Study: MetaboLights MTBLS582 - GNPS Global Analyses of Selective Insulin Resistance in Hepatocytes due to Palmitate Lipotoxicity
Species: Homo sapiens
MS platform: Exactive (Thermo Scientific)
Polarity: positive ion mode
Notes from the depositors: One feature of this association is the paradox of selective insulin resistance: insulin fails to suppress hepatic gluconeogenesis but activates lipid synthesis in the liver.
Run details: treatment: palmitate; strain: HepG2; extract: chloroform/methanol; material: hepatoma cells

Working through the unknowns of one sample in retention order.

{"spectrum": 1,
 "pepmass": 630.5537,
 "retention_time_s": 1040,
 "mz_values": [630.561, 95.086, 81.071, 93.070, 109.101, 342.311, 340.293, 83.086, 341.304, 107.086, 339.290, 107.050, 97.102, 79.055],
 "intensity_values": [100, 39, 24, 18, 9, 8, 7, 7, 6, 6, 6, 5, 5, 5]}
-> Best ion formula, uncertain: C41H73O4+.

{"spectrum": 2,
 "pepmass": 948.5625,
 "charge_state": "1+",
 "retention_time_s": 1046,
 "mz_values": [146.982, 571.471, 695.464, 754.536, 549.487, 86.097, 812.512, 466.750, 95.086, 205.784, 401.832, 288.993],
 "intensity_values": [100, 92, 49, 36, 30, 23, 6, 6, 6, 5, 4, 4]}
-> By mass alone: 95.086 C7H11+, 86.097 C5H12N+. Possible markers: 86.097 (leucine or isoleucine immonium).

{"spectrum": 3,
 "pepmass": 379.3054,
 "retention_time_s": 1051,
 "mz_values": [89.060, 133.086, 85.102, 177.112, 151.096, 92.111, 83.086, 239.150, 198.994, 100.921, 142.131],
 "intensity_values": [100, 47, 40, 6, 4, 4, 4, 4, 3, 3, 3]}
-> [M+H]+ of C20H42O6; a weak lead is 2-[2-[2-[2-(2-decoxyethoxy)ethoxy]ethoxy]ethoxy]ethanol, CCCCCCCCCCOCCOCCOCCOCCOCCO or something close to it. Confidence 0.51.
Chance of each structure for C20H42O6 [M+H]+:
  0.37 2-[2-[2-[2-(2-decoxyethoxy)ethoxy]ethoxy]ethoxy]ethanol, CCCCCCCCCCOCCOCCOCCOCCOCCO
  0.06 CCCCCCC(C)CCOCCOCCOCCOCCOCCO
  0.57 other

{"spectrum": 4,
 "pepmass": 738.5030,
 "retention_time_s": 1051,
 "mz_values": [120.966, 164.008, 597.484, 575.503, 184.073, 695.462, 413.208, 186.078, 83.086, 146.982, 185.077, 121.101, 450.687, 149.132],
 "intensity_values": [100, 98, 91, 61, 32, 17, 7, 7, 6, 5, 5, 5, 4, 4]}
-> Ion formula C39H74NNaO8P+; adduct and structure open.

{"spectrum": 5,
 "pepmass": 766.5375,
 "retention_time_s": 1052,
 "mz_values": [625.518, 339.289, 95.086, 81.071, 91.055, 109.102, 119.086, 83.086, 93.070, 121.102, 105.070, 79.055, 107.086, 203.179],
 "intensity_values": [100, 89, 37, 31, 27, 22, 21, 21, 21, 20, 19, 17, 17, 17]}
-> Ion formula C43H77NO8P+; adduct and structure open. Class: Glycerophospholipids. Confidence 1.00.

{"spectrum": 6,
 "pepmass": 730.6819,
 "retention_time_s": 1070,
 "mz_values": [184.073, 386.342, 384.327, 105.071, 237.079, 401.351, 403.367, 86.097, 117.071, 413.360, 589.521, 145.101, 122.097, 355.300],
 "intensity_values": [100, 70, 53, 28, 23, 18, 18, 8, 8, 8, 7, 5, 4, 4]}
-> By mass alone: 117.071 C9H9+, 105.071 C8H9+, 86.097 C5H12N+.

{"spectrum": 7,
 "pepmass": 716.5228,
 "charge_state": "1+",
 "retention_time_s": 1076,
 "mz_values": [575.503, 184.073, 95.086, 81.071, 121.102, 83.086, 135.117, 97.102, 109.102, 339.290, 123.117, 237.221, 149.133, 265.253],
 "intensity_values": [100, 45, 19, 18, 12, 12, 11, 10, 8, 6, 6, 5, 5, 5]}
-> Ion formula C39H75NO8P+; adduct and structure open. Confidence 1.00.

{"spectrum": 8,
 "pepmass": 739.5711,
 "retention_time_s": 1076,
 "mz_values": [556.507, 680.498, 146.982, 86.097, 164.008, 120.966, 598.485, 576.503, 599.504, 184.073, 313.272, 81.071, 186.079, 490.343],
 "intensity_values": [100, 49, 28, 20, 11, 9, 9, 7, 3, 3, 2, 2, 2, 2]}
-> Ion formula C40H81N2NaO6P+; adduct and structure open.

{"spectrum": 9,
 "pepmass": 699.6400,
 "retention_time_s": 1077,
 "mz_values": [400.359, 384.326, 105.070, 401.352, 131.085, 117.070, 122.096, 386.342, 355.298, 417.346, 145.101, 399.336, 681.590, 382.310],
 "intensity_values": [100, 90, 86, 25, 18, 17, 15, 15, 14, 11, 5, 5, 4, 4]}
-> By mass alone: 145.101 C11H13+, 122.096 C8H12N+, 117.070 C9H9+, 105.070 C8H9+.

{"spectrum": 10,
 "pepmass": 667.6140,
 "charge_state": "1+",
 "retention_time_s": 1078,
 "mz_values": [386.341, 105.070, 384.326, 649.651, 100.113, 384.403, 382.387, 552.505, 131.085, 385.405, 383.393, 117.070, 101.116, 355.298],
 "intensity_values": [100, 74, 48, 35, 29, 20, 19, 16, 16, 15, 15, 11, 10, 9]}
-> By mass alone: 117.070 C9H9+, 105.070 C8H9+, 100.113 C6H14N+.

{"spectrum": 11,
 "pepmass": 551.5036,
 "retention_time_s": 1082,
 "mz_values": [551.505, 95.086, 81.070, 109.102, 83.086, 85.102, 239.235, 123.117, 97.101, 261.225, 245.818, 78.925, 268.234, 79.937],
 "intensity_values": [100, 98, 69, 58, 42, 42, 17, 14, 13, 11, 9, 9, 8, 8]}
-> Best ion formula, uncertain: C35H67O4+. Confidence 0.70.

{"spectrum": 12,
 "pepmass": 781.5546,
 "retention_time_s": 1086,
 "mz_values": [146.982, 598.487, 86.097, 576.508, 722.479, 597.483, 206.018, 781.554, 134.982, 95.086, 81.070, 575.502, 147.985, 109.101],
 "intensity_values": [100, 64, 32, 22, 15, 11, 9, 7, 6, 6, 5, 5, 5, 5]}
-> A weak lead: PC 34:2, C42H80NO8P, [M+Na]+. What was isolated is the M+1 isotope of that ion. Confidence 0.53.

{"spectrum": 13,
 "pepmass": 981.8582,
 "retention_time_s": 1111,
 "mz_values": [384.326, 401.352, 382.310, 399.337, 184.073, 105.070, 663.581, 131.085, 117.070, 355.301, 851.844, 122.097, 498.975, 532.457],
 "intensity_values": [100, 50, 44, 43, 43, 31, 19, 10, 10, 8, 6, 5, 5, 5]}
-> By mass alone: 122.097 C8H12N+, 117.070 C9H9+, 105.070 C8H9+.

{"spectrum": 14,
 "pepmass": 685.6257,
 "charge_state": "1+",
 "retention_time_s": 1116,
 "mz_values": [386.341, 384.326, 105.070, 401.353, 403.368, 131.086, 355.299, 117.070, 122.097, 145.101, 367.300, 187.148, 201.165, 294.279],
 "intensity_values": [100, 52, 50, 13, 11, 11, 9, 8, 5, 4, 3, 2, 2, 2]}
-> Best ion formula, uncertain: C44H81N2O3+.

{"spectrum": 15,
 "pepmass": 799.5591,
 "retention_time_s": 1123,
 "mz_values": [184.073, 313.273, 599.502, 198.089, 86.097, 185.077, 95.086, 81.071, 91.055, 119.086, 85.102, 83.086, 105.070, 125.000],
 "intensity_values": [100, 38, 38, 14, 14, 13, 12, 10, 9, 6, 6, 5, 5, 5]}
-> By mass alone: 119.086 C9H11+, 105.070 C8H9+, 95.086 C7H11+, 91.055 C7H7+, 86.097 C5H12N+, 85.102 C6H13+, 83.086 C6H11+, 81.071 C6H9+.

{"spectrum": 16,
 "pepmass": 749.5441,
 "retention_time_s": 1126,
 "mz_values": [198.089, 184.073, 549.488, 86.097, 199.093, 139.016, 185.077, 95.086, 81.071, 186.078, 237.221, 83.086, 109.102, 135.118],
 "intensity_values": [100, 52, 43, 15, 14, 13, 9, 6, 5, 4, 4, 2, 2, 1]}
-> By mass alone: 95.086 C7H11+, 86.097 C5H12N+.

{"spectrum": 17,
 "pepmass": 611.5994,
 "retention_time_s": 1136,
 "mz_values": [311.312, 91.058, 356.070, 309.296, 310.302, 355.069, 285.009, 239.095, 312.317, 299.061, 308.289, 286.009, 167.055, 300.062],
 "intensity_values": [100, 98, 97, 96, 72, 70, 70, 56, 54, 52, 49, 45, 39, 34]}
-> Best ion formula, uncertain: C38H77N2O3+. What was isolated is the M+2 isotope of that ion.

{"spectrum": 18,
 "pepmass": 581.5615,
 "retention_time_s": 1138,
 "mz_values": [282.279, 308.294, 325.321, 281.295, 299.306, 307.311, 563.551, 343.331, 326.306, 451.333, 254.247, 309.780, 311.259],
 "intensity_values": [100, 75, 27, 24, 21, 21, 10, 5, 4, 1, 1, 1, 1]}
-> Ion C36H73N2O3+, likely [M+H]+ of C36H72N2O3; structure open.

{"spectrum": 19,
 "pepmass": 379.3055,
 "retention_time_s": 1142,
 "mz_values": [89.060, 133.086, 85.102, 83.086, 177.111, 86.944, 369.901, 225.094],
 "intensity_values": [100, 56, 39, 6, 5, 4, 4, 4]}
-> [M+H]+ of C20H42O6; a weak lead is 2-[2-[2-[2-(2-decoxyethoxy)ethoxy]ethoxy]ethoxy]ethanol, CCCCCCCCCCOCCOCCOCCOCCOCCO or something close to it. Confidence 0.51.
Chance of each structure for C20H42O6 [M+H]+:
  0.37 2-[2-[2-[2-(2-decoxyethoxy)ethoxy]ethoxy]ethoxy]ethanol, CCCCCCCCCCOCCOCCOCCOCCOCCO
  0.06 CCCCCCC(C)CCOCCOCCOCCOCCOCCO
  0.57 other

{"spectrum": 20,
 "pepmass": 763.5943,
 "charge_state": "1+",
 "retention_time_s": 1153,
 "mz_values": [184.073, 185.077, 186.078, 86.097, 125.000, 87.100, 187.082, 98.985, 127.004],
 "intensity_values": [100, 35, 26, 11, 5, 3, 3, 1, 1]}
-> Best ion formula, uncertain: C41H84N2O8P+. Confidence 0.68.

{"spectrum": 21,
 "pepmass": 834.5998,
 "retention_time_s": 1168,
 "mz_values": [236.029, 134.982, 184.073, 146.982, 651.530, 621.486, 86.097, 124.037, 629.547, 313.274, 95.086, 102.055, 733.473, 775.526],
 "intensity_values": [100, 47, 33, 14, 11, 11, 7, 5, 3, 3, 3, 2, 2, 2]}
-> Ion formula C48H85NO8P+; adduct and structure open.

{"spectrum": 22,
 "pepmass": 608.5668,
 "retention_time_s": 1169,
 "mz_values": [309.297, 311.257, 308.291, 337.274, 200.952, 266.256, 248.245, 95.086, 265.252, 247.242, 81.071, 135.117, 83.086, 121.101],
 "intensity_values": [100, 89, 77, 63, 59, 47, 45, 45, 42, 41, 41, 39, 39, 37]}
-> By mass alone: 121.101 C9H13+, 95.086 C7H11+, 83.086 C6H11+, 81.071 C6H9+.

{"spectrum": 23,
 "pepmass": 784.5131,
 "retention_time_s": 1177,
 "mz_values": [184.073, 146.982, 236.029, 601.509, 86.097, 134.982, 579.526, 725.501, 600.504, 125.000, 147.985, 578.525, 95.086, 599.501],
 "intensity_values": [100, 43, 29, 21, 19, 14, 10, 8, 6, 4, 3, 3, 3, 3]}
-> A weak lead: PC 34:5;O2, C42H74NO10P, [M+H]+. Confidence 0.56.

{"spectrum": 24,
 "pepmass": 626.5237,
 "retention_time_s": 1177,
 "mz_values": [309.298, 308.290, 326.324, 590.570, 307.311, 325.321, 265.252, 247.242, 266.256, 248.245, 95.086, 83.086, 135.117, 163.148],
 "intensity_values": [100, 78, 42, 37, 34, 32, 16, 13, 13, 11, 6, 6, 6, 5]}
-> By mass alone: 135.117 C10H15+, 95.086 C7H11+, 83.086 C6H11+.

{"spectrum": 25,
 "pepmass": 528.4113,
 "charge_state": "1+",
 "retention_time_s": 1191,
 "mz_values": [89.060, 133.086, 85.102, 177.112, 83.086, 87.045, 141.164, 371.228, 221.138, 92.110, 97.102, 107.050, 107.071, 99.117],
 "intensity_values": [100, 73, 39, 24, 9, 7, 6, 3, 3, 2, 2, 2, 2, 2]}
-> [M+NH4]+ of C26H54O9; a weak lead is CCCCCCCCCCOCCOCCOCCOCCOCCOCCOCCOCCO or something close to it. Class: Organooxygen compounds. Confidence 0.52.
Chance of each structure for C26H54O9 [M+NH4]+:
  0.47 CCCCCCCCCCOCCOCCOCCOCCOCCOCCOCCOCCO
  0.08 CC(C)CCCCCCCOCCOCCOCCOCCOCCOCCOCCOCCO
  0.04 CCCCCC(CCC)COCCOCCOCCOCCOCCOCCOCCOCCO
  0.41 other

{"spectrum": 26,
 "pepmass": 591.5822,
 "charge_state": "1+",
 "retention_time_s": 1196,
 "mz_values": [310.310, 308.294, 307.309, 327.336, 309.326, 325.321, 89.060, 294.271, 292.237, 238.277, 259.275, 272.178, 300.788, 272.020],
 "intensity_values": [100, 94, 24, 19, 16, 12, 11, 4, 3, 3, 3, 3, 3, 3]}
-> Best ion formula, uncertain: C38H75N2O2+. This ion alone may not settle the call.

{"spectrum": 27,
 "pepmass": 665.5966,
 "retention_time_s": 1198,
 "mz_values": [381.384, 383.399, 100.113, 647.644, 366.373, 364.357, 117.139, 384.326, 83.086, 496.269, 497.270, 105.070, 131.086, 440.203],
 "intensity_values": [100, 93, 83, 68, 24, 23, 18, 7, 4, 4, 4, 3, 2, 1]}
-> By mass alone: 117.139 C6H17N2+, 100.113 C6H14N+.

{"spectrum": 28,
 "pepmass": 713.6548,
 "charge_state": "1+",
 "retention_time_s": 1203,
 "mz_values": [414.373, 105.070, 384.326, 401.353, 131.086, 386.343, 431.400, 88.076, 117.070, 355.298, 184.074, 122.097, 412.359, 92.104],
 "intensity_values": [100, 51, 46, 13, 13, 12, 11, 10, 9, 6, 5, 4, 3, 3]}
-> By mass alone: 131.086 C10H11+, 117.070 C9H9+, 105.070 C8H9+, 88.076 C4H10NO+.

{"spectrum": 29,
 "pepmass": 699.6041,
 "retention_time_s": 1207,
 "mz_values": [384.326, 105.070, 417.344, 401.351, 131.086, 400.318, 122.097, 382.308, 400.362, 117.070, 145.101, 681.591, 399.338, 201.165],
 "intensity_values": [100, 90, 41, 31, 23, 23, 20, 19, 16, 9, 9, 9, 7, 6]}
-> Best ion formula, uncertain: C44H79N2O4+. Confidence 0.64.
Chance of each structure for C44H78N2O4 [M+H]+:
  0.15 CCCCCCC(O)CC=CCCCCCCCC(=O)NCc1cccc(CNC(=O)CCCCCCCCCCC(O)CCCCCC)c1 (in silico)
  0.85 other
